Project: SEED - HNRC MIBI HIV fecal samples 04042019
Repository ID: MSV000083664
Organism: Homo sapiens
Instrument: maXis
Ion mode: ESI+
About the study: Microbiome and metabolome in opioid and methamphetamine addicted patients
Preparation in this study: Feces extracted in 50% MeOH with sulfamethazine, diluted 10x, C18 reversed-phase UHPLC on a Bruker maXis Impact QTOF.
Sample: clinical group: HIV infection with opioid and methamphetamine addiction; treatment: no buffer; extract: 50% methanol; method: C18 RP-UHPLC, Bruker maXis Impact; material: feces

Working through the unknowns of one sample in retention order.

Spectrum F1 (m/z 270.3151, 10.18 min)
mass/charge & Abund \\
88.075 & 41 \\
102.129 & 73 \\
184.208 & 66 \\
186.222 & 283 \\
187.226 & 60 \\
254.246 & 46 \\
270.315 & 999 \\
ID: Composition C18H40N+; not identified further. This scan alone may not settle the call. Confidence 0.97.
Peak assignments: 184.208 = C12H26N+ loss of C6H14 | 186.222 = C12H28N+ loss of C6H12 | 270.315 = precursor

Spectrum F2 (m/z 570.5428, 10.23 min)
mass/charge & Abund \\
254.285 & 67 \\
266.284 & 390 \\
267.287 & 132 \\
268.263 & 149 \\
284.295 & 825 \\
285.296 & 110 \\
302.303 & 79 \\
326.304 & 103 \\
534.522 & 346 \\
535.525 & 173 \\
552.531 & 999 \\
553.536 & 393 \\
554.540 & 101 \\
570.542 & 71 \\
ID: Tentatively the lipid Cer 35:0;O3 (C35H71NO4, [M+H]+). Confidence 0.52.
Peak assignments: 254.285 = C17H36N+ | 266.284 = C18H36N+ | 268.263 = C17H34NO+ | 284.295 = C18H38NO+ | 302.303 = C18H40NO2+ | 326.304 = C20H40NO2+ | 534.522 = C35H68NO2+ loss of 2 H2O | 552.531 = C35H70NO3+ loss of H2O | 570.542 = precursor

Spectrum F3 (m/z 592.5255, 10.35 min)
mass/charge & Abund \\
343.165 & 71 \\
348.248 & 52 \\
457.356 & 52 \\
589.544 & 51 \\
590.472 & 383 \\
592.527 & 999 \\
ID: Composition C35H71NNaO4+; not identified further. This ion alone may not settle the call.
